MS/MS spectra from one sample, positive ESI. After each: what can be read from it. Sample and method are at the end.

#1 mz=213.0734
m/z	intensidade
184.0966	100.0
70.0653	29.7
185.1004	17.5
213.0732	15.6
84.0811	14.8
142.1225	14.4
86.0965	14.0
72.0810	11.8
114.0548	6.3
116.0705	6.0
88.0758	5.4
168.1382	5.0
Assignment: Fragments with one fitting formula: 70.0653 C4H8N+. No formula scored well. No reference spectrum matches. It comes off at 1.1 min.

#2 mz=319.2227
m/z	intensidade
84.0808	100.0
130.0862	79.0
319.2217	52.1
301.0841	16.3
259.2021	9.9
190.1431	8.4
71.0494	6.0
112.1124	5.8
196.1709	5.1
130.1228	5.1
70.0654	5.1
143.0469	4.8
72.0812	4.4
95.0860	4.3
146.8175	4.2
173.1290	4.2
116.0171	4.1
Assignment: Ion C15H31N2O5+, likely [M+H]+ of C15H30N2O5; structure open. Class: Carboxylic acids and derivatives. It comes off at 1.2 min.
Assigned peaks: 319.2217 C15H31N2O5+ (precursor); 259.2021 C13H27N2O3+ loss of C2H4O2; 190.1431 C9H20NO3+ loss of C6H11NO2; 173.1290 C8H17N2O2+ loss of C7H14O3; 130.1228 C7H16NO+ loss of C8H15NO4; 130.0862 C6H12NO2+ loss of C9H19NO3; 112.1124 C7H14N+; 95.0860 C7H11+; 84.0808 C5H10N+; 72.0812 C4H10N+; 71.0494 C4H7O+; 70.0654 C4H8N+
Candidates for C15H30N2O5 [M+H]+, with the chance of each: Pegvaliase, COCCOCCCCCC(=O)NCCCCC(N)C(=O)O: 0.35; other: 0.65

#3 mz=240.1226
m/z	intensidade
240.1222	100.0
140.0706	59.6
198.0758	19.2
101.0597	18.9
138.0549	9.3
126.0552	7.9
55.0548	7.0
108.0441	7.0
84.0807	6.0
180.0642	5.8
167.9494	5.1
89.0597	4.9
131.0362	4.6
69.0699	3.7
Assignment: Ion formula C12H18NO4+; adduct and structure open. A better scan would help confirm this. It comes off at 1.1 min.
Assigned peaks: 240.1222 C12H18NO4+ (precursor); 198.0758 C9H12NO4+ loss of C3H6; 140.0706 C7H10NO2+ loss of C5H8O2; 138.0549 C7H8NO2+ loss of C5H10O2; 126.0552 C6H8NO2+ loss of C6H10O2; 108.0441 C6H6NO+ loss of C6H12O3; 101.0597 C5H9O2+ loss of C7H9NO2; 89.0597 C4H9O2+ loss of C8H9NO2; 84.0807 C5H10N+ loss of C7H8O4; 69.0699 C5H9+ loss of C7H9NO4; 55.0548 C4H7+ loss of C8H11NO4

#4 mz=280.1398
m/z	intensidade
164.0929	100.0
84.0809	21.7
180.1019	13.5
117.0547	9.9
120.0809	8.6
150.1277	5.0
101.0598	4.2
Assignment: [M+H]+ of C12H17N5O3; best candidate, uncertain: N6-Ethyl-deoxyadenosine, CCNc1ncnc2c1ncn2C1CC(O)C(CO)O1. Class: Purine nucleosides. It comes off at 1.0 min.
Assigned peaks: 180.1019 C10H14NO2+ loss of C2H4N4O; 164.0929 C7H10N5+ loss of C5H8O3; 150.1277 C10H16N+ loss of C2H2N4O3; 120.0809 C8H10N+ loss of C4H8N4O3; 117.0547 C5H9O3+ loss of C7H9N5; 101.0598 C5H9O2+ loss of C7H9N5O; 84.0809 C5H10N+ loss of C7H8N4O3
Candidates for C12H17N5O3 [M+H]+, with the chance of each: N6-Ethyl-deoxyadenosine, CCNc1ncnc2c1ncn2C1CC(O)C(CO)O1: 0.51; other: 0.49

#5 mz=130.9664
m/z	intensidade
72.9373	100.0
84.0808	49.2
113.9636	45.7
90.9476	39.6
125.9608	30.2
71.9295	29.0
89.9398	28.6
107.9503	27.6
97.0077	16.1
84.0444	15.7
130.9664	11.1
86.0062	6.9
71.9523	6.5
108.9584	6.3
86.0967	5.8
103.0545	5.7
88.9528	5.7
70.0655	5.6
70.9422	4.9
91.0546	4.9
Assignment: Likely inorganic or metal-containing ion. It comes off at 1.2 min.

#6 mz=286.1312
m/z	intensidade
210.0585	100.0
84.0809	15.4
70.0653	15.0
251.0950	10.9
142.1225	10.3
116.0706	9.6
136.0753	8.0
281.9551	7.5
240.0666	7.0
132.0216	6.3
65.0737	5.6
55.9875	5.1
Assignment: Mass differences fit H2O + NH3 to 251.0950. Fragments with one fitting formula: 142.1225 C8H16NO+, 136.0753 C8H10NO+, 116.0706 C5H10NO2+, 84.0809 C5H10N+, 70.0653 C4H8N+. No formula scored well. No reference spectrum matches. It comes off at 1.1 min.

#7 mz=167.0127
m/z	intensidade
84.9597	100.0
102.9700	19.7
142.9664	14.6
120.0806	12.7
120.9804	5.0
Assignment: Likely calcium adduct ion: CaC5H7N2O2+. It comes off at 1.2 min.

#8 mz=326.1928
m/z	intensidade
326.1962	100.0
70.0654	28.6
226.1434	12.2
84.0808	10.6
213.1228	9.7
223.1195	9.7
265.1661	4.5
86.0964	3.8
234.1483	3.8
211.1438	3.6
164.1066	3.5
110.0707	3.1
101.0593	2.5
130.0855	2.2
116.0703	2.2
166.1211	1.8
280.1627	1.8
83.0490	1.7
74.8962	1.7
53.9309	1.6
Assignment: Fragments with one fitting formula: 116.0703 C5H10NO2+, 110.0707 C5H8N3+, 101.0593 C5H9O2+, 86.0964 C5H12N+, 84.0808 C5H10N+, 83.0490 C5H7O+, 70.0654 C4H8N+. No formula scored well. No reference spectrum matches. It comes off at 1.1 min.

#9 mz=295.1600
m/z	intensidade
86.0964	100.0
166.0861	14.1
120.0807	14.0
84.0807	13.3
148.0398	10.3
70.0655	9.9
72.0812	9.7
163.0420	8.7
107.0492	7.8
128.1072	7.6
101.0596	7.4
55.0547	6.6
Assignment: Fragments with one fitting formula: 128.1072 C7H14NO+, 120.0807 C8H10N+, 86.0964 C5H12N+, 84.0807 C5H10N+, 72.0812 C4H10N+, 70.0655 C4H8N+, 55.0547 C4H7+. Ranked ion formulas (unconfirmed): C10H23N4O6+, score 0.11. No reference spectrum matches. It comes off at 1.1 min.

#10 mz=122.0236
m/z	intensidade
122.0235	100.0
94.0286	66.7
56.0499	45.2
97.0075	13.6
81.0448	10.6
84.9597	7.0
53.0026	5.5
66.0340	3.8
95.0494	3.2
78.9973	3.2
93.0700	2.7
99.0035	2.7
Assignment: Ion formula C6H4NO2+; adduct and structure open. It comes off at 1.0 min.

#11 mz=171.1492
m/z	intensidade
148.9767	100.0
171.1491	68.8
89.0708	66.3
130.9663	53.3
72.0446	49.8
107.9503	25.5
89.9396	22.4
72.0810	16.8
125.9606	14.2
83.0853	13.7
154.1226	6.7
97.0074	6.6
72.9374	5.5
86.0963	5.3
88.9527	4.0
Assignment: Tentative composition C9H19N2O+. It comes off at 1.2 min.

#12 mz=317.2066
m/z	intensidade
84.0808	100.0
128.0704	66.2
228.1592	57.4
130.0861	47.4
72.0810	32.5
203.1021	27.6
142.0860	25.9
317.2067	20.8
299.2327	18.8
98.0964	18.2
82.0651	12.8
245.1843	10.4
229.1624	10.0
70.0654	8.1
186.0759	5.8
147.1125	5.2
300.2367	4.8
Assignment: Ion C15H29N2O5+, likely [M+H]+ of C15H28N2O5; structure open. Class: Carboxylic acids and derivatives. It comes off at 1.1 min.
Assigned peaks: 317.2067 C15H29N2O5+ (precursor); 228.1592 C12H22NO3+ loss of C3H7NO2; 203.1021 C8H15N2O4+ loss of C7H14O; 186.0759 C8H12NO4+ loss of C7H17NO; 147.1125 C6H15N2O2+ loss of C9H14O3; 142.0860 C7H12NO2+ loss of C8H17NO3; 130.0861 C6H12NO2+ loss of C9H17NO3; 128.0704 C6H10NO2+ loss of C9H19NO3; 98.0964 C6H12N+; 84.0808 C5H10N+; 82.0651 C5H8N+; 72.0810 C4H10N+; 70.0654 C4H8N+

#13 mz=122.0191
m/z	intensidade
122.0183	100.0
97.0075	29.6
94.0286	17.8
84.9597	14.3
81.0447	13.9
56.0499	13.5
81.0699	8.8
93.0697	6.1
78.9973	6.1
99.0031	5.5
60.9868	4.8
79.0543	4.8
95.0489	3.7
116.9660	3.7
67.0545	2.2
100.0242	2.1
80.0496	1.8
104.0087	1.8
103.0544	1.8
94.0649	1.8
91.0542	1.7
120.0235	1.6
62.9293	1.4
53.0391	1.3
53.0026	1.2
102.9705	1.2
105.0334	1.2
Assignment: No formula scored well. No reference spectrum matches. It comes off at 1.2 min.

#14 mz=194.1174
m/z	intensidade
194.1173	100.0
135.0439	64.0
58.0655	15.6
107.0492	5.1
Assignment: [M]+ of C11H16NO2; a weak lead is (4-carboxyphenyl)methyl-trimethylazanium, C[N+](C)(C)Cc1ccc(C(=O)O)cc1 or something close to it. It comes off at 1.2 min.
Assigned peaks: 194.1173 C11H16NO2+ (precursor); 135.0439 C8H7O2+ loss of C3H9N; 107.0492 C7H7O+ loss of C4H9NO; 58.0655 C3H8N+ loss of C8H8O2
Candidates for C11H16NO2 [M]+, with the chance of each: (4-carboxyphenyl)methyl-trimethylazanium, C[N+](C)(C)Cc1ccc(C(=O)O)cc1: 0.50; (3-carboxyphenyl)methyl-trimethylazanium, C[N+](C)(C)Cc1cccc(C(=O)O)c1: 0.06; other: 0.44

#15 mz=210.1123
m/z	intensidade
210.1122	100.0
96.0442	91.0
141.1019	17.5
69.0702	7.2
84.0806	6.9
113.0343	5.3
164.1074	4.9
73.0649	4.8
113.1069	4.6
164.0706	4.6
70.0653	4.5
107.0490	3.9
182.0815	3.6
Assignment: Tentative composition C11H16NO3+. It comes off at 1.2 min.
Assigned peaks: 210.1122 C11H16NO3+ (precursor); 182.0815 C9H12NO3+ loss of C2H4; 164.1074 C10H14NO+ loss of CH2O2; 164.0706 C9H10NO2+ loss of C2H6O; 107.0490 C7H7O+ loss of C4H9NO2; 96.0442 C5H6NO+ loss of C6H10O2; 84.0806 C5H10N+ loss of C6H6O3; 73.0649 C4H9O+ loss of C7H7NO2; 70.0653 C4H8N+ loss of C7H8O3; 69.0702 C5H9+ loss of C6H7NO3
Candidates for C11H15NO3 [M+H]+, with the chance of each: 6-(4-oxo-1-pyridinyl)hexanoic acid, O=C(O)CCCCCn1ccc(=O)cc1: 0.11; 6-pyridin-3-yloxyhexanoic acid, O=C(O)CCCCCOc1cccnc1: 0.05; other: 0.84

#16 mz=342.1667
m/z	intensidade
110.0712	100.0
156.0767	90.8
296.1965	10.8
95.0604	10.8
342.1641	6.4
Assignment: Tentative composition C15H24N3O6+. A better scan would help confirm this. It comes off at 1.1 min.
Assigned peaks: 342.1641 C15H24N3O6+ (precursor); 156.0767 C6H10N3O2+ loss of C9H14O4; 110.0712 C5H8N3+; 95.0604 C5H7N2+

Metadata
Source: Mus musculus
Instrument: Q Exactive
Sample metadata: extract: methanol-water (1:1); strain: C57BL/6N; time: necropsy; sleep: sleep deprivation; method: C18 reverse phase, positive mode, Q Exactive; latitude and longitude as deposited: 42.06 N, 87.67 W; treatment: BBS (control); material: stool
Dataset: ONR Primary - Stool
MassIVE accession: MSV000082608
